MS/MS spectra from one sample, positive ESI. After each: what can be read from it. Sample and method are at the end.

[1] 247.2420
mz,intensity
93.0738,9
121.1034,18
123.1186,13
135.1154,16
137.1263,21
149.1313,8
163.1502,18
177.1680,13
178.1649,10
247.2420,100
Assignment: Fragments: 149.1313 C11H17+, 135.1154 C10H15+, 123.1186 C9H15+. Ion formula probably C18H31+. Eluted at 390 s.

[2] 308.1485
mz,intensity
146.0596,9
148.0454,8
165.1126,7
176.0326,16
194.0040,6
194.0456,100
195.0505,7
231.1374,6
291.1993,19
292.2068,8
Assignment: Fragment formulas: 231.1374 C15H19O2+, 194.0456 C9H8NO4+, 176.0326 C9H6NO3+, 165.1126 C7H17O4+, 146.0596 C9H8NO+. Ion formula probably C16H22NO5+. Eluted at 280 s.

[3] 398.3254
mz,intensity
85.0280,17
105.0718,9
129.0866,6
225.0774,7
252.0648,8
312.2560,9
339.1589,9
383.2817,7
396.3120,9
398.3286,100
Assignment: Ion formula probably C23H44NO4+. Eluted at 353 s.

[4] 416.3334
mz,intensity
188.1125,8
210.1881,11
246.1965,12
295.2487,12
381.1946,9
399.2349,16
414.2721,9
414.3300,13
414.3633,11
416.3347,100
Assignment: Ion formula probably C23H46NO5+. A better scan would help confirm this. Eluted at 296 s.

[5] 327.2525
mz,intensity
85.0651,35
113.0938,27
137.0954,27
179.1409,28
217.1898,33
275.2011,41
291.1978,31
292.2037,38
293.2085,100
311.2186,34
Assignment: Ion formula probably C19H35O4+. A better scan would help confirm this. Some main peaks are unassigned, so the spectrum may be mixed. Eluted at 304 s.

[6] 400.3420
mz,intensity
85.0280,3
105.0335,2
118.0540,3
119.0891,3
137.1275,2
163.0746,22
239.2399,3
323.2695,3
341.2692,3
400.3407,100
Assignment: Precursor loses C3H9N to 341.2692. Assigned ions: 163.0746 C10H11O2+, 85.0280 C4H5O2+. Ion formula probably C23H46NO4+. Class: Fatty Acyls. Eluted at 372 s.

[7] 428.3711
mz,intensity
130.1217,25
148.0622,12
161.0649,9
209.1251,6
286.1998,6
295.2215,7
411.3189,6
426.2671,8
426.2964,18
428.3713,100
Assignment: Not annotated. Eluted at 273 s.

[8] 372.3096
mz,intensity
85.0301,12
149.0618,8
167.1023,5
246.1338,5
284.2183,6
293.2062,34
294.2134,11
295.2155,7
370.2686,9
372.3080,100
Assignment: Ion formula probably C21H42NO4+. This ion alone may not settle the call. Eluted at 338 s.

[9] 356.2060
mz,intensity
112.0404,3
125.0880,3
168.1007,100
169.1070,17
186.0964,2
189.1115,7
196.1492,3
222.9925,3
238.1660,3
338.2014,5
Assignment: Unknown. Eluted at 290 s.

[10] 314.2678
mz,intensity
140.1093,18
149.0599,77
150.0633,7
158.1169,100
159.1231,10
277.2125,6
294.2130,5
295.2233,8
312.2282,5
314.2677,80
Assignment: Ion formula probably C18H36NO3+. A better scan would help confirm this. Eluted at 264 s.

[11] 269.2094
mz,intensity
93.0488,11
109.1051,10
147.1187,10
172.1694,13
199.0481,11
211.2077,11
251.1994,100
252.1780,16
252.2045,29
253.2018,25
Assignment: Precursor loses H2O to 251.1994. Ion formula probably C16H29O3+. A better scan would help confirm this. Eluted at 255 s.

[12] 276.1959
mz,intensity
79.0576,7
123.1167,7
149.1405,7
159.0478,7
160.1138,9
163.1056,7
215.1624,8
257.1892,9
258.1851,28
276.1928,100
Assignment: Precursor loses H2O to 258.1851. Assigned ions: 258.1851 C17H24NO+, 160.1138 C11H14N+, 123.1167 C9H15+. Ion formula probably C17H26NO2+. Eluted at 332 s.

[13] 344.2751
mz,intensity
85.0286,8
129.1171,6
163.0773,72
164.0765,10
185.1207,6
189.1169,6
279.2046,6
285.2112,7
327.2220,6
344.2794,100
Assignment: Ion formula probably C19H38NO4+. The call may need more than this one scan. Eluted at 299 s.

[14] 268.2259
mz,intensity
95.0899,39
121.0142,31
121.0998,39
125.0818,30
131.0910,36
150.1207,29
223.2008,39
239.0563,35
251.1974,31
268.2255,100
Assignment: Ion formula probably C16H30NO2+. Eluted at 313 s.

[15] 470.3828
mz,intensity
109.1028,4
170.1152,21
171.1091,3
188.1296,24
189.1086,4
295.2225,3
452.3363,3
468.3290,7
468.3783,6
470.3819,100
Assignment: Main product ions: 188.1296 C9H18NO3+, 109.1028 C8H13+. Ion formula probably C27H52NO5+. Eluted at 308 s.

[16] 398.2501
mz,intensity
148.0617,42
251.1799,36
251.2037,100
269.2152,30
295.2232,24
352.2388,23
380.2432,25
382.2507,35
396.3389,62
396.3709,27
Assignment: Precursor loses H2O to 380.2432. Eluted at 297 s.

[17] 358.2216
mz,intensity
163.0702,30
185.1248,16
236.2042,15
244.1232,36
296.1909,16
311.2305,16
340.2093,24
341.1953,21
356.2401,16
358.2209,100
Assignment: Precursor loses NH3 to 341.1953. Ion formula probably C18H32NO6+. A better scan would help confirm this. Some main peaks are unassigned, so the spectrum may be mixed. Eluted at 248 s.

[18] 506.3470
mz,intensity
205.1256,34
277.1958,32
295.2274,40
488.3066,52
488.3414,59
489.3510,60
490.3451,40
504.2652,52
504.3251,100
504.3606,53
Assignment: Precursor loses H2O to 488.3414. Eluted at 320 s.

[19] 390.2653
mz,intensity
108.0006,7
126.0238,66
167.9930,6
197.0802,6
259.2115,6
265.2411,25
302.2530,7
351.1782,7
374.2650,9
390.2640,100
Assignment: Assigned ions: 302.2530 C17H36NOS+, 126.0238 C2H8NO3S+. Tentatively the lipid FA 18:1 amide of taurine (C20H39NO4S, [M+H]+). Eluted at 371 s.

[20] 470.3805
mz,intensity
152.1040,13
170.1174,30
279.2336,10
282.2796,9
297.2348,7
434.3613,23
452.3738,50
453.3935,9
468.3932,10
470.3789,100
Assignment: Precursor loses H2O to 452.3738, 2 H2O to 434.3613. Ranked ion formulas (unconfirmed): C27H52NO5+ (score 0.91, explains 54%). If right, neutral C27H51NO5, [M+H]+. If C27H52NO5+: main product ions: 452.3738 C27H50NO4+, 434.3613 C27H48NO3+, 279.2336 C18H31O2+, 170.1174 C9H16NO2+. Eluted at 380 s.

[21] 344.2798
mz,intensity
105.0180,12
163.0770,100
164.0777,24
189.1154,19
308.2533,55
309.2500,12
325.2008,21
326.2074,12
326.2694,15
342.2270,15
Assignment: Precursor loses H2O to 326.2694. Ion formula probably C19H38NO4+. Eluted at 275 s.

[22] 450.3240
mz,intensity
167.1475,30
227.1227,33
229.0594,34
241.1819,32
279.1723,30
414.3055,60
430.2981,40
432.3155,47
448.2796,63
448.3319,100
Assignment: Precursor loses H2O to 432.3155, 2 H2O to 414.3055. Ion formula probably C26H44NO5+. A better scan would help confirm this. Eluted at 286 s.

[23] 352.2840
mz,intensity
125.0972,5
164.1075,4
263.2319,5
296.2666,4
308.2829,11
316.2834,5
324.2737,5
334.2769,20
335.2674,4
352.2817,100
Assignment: Precursor loses H2O to 334.2769. Assigned ions: 334.2769 C21H36NO2+, 125.0972 C8H13O+. Ion formula probably C21H38NO3+. Eluted at 426 s.

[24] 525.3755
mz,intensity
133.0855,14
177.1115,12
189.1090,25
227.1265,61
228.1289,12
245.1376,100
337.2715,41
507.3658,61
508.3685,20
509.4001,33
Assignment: Precursor loses H2O to 507.3658. Peaks explained: 507.3658 C30H51O6+, 337.2715 C21H37O3+, 245.1376 C12H21O5+, 227.1265 C12H19O4+. Ion formula probably C30H53O7+. Eluted at 396 s.

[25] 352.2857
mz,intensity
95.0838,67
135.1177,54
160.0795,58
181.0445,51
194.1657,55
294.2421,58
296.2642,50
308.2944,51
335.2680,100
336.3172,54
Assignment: Precursor loses CO2 to 308.2944. By mass alone: 135.1177 C10H15+. Eluted at 386 s.

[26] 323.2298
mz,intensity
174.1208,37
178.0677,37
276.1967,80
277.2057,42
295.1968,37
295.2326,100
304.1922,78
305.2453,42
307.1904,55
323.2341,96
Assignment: No annotation. Eluted at 275 s.

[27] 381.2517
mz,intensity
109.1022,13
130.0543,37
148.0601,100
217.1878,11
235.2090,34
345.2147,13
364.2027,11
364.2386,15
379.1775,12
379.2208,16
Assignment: Ion formula probably C24H33N2O2+. Some main peaks are unassigned, so the spectrum may be mixed. Eluted at 280 s.

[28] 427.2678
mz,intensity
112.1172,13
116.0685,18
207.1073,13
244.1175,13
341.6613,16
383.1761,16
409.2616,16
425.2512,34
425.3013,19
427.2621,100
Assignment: Precursor loses H2O to 409.2616. Eluted at 240 s.

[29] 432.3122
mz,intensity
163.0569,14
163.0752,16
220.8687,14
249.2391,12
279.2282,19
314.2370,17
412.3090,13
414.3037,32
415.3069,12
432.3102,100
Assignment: Precursor loses H2O to 414.3037, HF to 412.3090. Eluted at 358 s.

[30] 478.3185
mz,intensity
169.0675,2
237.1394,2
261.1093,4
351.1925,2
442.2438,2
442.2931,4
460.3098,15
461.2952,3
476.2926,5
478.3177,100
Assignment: Precursor loses NH3 to 461.2952, H2O to 460.3098. Ion formula probably C27H44NO6+. A better scan would help confirm this. Eluted at 237 s.
Chance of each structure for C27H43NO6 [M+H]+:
- Pingbeimine C, CC1CCC2N(C1)CC1C(C(O)CC3(O)C1CC1C3C(O)C(=O)C3CC(O)CCC31C)C2(C)O (10%)
- not listed (90%)

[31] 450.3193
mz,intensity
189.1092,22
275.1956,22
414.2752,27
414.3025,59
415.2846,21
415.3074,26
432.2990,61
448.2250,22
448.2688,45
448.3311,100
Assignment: Precursor loses H2O + NH3 to 415.2846, 2 H2O to 414.3025. Ion formula probably C26H44NO5+. Some main peaks are unassigned, so the spectrum may be mixed. Eluted at 290 s.

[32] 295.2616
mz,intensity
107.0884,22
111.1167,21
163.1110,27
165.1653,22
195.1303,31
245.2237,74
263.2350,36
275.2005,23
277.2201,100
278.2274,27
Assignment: Precursor loses CH4O to 263.2350. Ion formula probably C19H35O2+. The call may need more than this one scan. Some main peaks are unassigned, so the spectrum may be mixed. Eluted at 421 s.

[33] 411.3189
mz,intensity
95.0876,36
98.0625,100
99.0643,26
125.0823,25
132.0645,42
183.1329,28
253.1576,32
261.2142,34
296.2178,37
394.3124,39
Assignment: By mass alone: 132.0645 C5H10NO3+. Eluted at 385 s.

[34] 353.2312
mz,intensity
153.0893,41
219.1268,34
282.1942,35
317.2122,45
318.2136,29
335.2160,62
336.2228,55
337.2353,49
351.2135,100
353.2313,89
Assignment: Precursor loses 2 H2O to 317.2122. Ion formula probably C20H33O5+. Some main peaks are unassigned, so the spectrum may be mixed. Eluted at 320 s.

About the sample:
Sample origin: Homo sapiens
MS platform: maXis
Preparation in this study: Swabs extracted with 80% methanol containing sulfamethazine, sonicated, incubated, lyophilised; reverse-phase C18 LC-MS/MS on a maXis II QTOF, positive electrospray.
This injection: treatment: decomposition of donor body outdoors; extract: 80% methanol; material: skin swab; clinical group: deceased; method: reverse phase C18, positive ESI, maXis II
Study: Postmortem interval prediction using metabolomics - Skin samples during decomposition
